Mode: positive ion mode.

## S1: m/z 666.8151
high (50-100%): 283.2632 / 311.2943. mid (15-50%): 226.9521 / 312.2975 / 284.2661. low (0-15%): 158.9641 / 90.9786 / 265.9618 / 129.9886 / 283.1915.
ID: Reads as inorganic or metal-containing ion. RT = 718 s

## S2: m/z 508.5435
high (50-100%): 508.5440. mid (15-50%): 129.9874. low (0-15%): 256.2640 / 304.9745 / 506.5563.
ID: C34H70NO+; most likely C34H69NO as [M+H]+. No structure assigned. RT = 719 s

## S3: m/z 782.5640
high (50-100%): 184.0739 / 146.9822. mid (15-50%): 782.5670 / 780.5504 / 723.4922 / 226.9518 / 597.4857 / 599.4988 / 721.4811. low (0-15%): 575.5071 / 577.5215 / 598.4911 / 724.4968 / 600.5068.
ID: Best ion formula, uncertain: C42H82NNaO8P+. Class: Glycerophospholipids. RT = 730 s.
Fragment ions: 782.5670 C42H82NNaO8P+ precursor; 723.4922 C39H73NaO8P+; 600.5068 C33H72NNaO4P+; 146.9822 C2H5NaO4P+

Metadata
Species: Mus musculus
Mass spectrometer: impact
Preparation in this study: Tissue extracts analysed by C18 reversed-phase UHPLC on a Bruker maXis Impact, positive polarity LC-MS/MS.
This injection: material: cervix; method: C18 RP-UHPLC positive maXis Impact; treatment: Candida colonization
MassIVE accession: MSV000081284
